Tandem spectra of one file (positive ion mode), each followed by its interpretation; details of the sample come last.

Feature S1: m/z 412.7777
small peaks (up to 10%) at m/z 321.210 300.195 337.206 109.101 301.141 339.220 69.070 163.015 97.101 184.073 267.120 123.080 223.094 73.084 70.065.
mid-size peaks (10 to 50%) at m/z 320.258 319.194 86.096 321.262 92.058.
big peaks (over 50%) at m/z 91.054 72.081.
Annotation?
Small ions: 109.101 C8H13+, 91.054 C7H7+, 86.096 C5H12N+, 72.081 C4H10N+. Commonly read as 91.054 (benzyl or tropylium), though other structures fit. The spectrum may be mixed. Retention time: 12.8 min. Collision energy 35.

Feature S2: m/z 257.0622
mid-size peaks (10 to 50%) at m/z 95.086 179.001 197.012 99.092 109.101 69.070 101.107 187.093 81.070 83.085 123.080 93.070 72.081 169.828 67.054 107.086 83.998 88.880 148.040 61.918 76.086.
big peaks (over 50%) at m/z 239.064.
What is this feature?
Small ions: 93.070 C7H9+, 69.070 C5H9+, 67.054 C5H7+. The spectrum may be mixed. Retention time: 12.4 min. Collision energy 35.

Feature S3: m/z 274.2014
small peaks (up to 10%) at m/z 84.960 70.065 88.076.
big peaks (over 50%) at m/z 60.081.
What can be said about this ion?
Small ions: 60.081 C3H10N+. Ranked ion formulas (unconfirmed): C14H28NO4+ (48% of fragment height). Retention time: 12.8 min. Collision energy 35.

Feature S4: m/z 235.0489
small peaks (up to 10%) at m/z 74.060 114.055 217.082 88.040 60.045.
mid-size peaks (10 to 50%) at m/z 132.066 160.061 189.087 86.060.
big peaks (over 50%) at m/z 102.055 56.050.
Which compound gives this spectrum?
Small ions: 160.061 C6H10NO4+, 132.066 C5H10NO3+, 114.055 C5H8NO2+, 102.055 C4H8NO2+, 88.040 C3H6NO2+, 86.060 C4H8NO+, 74.060 C3H8NO+, 56.050 C3H6N+. Ranked ion formulas (unconfirmed): C6H11N4O4S+ (84% of fragment height). The spectrum may be mixed. Retention time: 12.7 min. Collision energy 35.

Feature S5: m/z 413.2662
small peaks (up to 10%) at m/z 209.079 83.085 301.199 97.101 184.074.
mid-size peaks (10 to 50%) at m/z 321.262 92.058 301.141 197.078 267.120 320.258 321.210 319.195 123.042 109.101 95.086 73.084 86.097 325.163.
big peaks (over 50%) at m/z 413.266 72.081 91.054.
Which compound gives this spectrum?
Small ions: 109.101 C8H13+, 97.101 C7H13+, 95.086 C7H11+, 91.054 C7H7+, 86.097 C5H12N+, 83.085 C6H11+, 72.081 C4H10N+. Commonly read as 91.054 (benzyl or tropylium), though other structures fit. The spectrum may be mixed. Retention time: 12.3 min. Collision energy 35.

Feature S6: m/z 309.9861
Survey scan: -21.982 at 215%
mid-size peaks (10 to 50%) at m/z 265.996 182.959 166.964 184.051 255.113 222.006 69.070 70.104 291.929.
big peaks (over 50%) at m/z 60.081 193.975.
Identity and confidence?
Mass differences fit CO2 to 265.996. Small ions: 69.070 C5H9+, 60.081 C3H10N+. Ranked ion formulas (unconfirmed): C6H11NNaO8P2+ (73% of fragment height). Retention time: 12.8 min. Collision energy 35.

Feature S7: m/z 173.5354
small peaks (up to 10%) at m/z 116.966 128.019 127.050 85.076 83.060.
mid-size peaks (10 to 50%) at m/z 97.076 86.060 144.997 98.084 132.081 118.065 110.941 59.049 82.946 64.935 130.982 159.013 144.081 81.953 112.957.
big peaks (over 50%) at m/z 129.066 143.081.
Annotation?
Unknown. The spectrum may be mixed. Retention time: 12.5 min. Collision energy 35.

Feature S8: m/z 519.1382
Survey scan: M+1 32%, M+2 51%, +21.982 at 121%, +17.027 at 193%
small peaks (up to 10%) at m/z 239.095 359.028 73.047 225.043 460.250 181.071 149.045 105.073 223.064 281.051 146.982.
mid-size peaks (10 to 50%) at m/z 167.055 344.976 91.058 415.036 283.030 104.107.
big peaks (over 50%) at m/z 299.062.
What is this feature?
Likely siloxane background ion. Estimated probability 0.95. Retention time: 12.6 min. Collision energy 35.

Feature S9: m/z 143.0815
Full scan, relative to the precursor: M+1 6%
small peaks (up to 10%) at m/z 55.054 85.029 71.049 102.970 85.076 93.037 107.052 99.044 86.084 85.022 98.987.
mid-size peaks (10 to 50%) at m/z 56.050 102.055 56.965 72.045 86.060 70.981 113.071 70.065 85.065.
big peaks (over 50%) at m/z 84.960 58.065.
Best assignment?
Composition C6H11N2O2+; not identified further. Estimated probability 0.96. Retention time: 12.3 min. Collision energy 35.
Peak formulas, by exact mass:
- 113.071: C5H9N2O+
- 102.055: C4H8NO2+
- 99.044: C5H7O2+
- 86.060: C4H8NO+
- 85.076: C4H9N2+
- 85.065: C5H9O+
- 85.029: C4H5O2+
- 72.045: C3H6NO+
- 71.049: C4H7O+
- 70.065: C4H8N+
- 58.065: C3H8N+
- 56.050: C3H6N+
- 55.054: C4H7+

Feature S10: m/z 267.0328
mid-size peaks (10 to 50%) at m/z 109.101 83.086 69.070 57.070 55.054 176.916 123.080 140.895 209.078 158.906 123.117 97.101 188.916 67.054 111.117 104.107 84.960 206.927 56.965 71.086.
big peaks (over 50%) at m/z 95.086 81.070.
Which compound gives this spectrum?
Small ions: 81.070 C6H9+, 67.054 C5H7+, 57.070 C4H9+, 55.054 C4H7+. The spectrum may be mixed. Retention time: 12.3 min. Collision energy 35.

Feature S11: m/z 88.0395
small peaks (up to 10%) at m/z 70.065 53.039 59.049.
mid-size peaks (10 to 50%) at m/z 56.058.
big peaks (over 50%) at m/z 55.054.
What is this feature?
Tentative composition C3H6NO2+. This spectrum alone may not be enough to confirm it. Much of the strong signal is not assigned to this ion. The spectrum may be mixed. Retention time: 12.8 min. Collision energy 35.

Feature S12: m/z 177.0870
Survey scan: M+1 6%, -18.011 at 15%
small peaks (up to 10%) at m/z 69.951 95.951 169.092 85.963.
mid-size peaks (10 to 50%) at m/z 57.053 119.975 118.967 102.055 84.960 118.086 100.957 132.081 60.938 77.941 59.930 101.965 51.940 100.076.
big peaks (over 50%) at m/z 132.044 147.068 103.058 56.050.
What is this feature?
Composition C6H13N2O4+; not identified further. Much of the strong signal is not assigned to this ion. Retention time: 12.5 min. Collision energy 35.

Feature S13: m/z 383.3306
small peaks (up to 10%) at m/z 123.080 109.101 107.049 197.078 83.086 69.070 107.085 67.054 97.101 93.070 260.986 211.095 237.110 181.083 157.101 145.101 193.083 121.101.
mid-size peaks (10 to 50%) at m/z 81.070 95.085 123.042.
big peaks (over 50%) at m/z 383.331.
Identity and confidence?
Tentative composition C27H43O+. Estimated probability 0.89. The spectrum may be mixed. Retention time: 12.8 min. Collision energy 35.
Peak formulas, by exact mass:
- 383.331: precursor
- 157.101: C12H13+
- 145.101: C11H13+
- 123.080: C8H11O+
- 121.101: C9H13+
- 109.101: C8H13+
- 107.085: C8H11+
- 107.049: C7H7O+
- 97.101: C7H13+
- 95.085: C7H11+
- 93.070: C7H9+
- 83.086: C6H11+
- 81.070: C6H9+
- 69.070: C5H9+
- 67.054: C5H7+
Chance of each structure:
- 0.15 3,5-cholestadien-7-one, CC(C)CCCC(C)C1CCC2C3C(=O)C=C4C=CCCC4(C)C3CCC12C as [M+H]+
- 0.10 7alpha,25-dihydroxycholesterol, CC(CCCC(C)(C)O)C1CCC2C3C(O)C=C4CC(O)CCC4(C)C3CCC12C as [M+H-2H2O]+
- 0.09 alfacalcidol, C=C1C(=CC=C2CCCC3(C)C2CCC3C(C)CCCC(C)C)CC(O)CC1O as [M+H-H2O]+
- 0.07 CC(C)CCCC(C)C1CCC2C3C(C=O)=C4C=CCCC4(C)C3CCC12C as [M+H]+
- 0.59 other

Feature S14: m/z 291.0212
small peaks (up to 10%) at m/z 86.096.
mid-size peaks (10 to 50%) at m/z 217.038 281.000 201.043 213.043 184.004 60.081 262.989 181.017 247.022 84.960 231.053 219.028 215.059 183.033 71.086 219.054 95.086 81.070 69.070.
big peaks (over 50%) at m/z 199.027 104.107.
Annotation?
Likely metal adduct ion. This scan alone may not settle the call. Estimated probability 0.72. The spectrum may be mixed. Retention time: 12.6 min. Collision energy 35.

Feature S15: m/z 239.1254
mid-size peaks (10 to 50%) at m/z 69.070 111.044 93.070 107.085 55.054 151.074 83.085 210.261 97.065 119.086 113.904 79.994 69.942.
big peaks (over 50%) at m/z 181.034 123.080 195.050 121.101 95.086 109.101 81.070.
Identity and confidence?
Tentative composition C11H20NaO4+. This spectrum alone may not be enough to confirm it. Estimated probability 0.74. The spectrum may be mixed. Retention time: 12.4 min. Collision energy 35.
Peak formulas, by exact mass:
- 123.080: C8H11O+
- 121.101: C9H13+
- 119.086: C9H11+
- 111.044: C6H7O2+
- 109.101: C8H13+
- 107.085: C8H11+
- 97.065: C6H9O+
- 95.086: C7H11+
- 93.070: C7H9+
- 83.085: C6H11+
- 81.070: C6H9+
- 69.070: C5H9+
- 55.054: C4H7+

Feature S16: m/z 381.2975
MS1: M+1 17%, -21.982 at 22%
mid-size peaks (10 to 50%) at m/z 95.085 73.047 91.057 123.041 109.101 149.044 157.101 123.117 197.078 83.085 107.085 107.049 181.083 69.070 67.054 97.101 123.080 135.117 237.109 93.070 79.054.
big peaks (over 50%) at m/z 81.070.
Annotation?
Likely the lipid MG 18:0 (C21H42O4, [M+Na]+). This ion alone may not settle the call. Estimated probability 0.70. Retention time: 12.3 min. Collision energy 35.
Peak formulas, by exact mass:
- 197.078: C8H14NaO4+
- 181.083: C8H14NaO3+
- 135.117: C10H15+
- 123.117: C9H15+
- 123.080: C8H11O+
- 123.041: C5H8NaO2+
- 109.101: C8H13+
- 107.085: C8H11+
- 107.049: C7H7O+
- 97.101: C7H13+
- 95.085: C7H11+
- 93.070: C7H9+
- 83.085: C6H11+
- 81.070: C6H9+
- 79.054: C6H7+
- 69.070: C5H9+
- 67.054: C5H7+

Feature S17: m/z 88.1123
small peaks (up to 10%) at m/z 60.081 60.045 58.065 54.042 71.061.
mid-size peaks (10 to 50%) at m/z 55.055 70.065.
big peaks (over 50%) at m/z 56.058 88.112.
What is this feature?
Tentative composition C5H14N+. The spectrum may be mixed. Retention time: 12.8 min. Collision energy 35.

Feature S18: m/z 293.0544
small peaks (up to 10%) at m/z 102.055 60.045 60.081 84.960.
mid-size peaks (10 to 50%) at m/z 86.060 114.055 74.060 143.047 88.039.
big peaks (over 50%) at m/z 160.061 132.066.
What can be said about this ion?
Small ions: 160.061 C6H10NO4+, 132.066 C5H10NO3+, 114.055 C5H8NO2+, 102.055 C4H8NO2+, 88.039 C3H6NO2+, 86.060 C4H8NO+, 74.060 C3H8NO+, 60.045 C2H6NO+. The spectrum may be mixed. Retention time: 12.7 min. Collision energy 35.

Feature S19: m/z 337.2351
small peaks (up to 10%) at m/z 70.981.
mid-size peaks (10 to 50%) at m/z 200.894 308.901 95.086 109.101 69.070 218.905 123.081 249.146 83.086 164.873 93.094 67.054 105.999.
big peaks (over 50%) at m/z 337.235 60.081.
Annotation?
Small ions: 123.081 C8H11O+, 109.101 C8H13+, 95.086 C7H11+, 83.086 C6H11+, 69.070 C5H9+, 67.054 C5H7+, 60.081 C3H10N+. The spectrum may be mixed. Retention time: 12.5 min. Collision energy 35.

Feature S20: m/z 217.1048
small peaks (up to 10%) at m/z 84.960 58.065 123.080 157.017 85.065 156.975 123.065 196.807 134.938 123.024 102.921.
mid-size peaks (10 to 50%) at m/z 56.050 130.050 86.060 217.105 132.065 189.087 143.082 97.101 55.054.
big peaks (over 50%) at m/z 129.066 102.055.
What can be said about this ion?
Small ions: 143.082 C6H11N2O2+, 123.065 C4H11O4+, 86.060 C4H8NO+, 58.065 C3H8N+, 56.050 C3H6N+, 55.054 C4H7+. The spectrum may be mixed. Retention time: 12.4 min. Collision energy 35.

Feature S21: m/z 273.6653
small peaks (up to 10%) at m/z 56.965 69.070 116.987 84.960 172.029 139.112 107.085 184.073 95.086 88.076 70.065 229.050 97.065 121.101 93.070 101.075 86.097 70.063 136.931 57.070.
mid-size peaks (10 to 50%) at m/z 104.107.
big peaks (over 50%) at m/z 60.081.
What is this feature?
Small ions: 69.070 C5H9+, 60.081 C3H10N+. The spectrum may be mixed. Retention time: 12.4 min. Collision energy 35.

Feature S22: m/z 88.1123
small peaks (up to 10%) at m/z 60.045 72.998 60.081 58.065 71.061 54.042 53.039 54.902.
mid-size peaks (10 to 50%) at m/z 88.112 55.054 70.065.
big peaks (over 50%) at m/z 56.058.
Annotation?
Tentative composition C5H14N+. The spectrum may be mixed. Retention time: 12.4 min. Collision energy 35.

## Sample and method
Acquired on: Thermo Orbitrap ID-X tribrid
Run type: pooled QC
Run details: material: Blood (plasma); chromatography: Reversed phase; Thermo Accucore C18 (100 2.1mm, 2.6um)
Project: Metabolomics of COVID patients
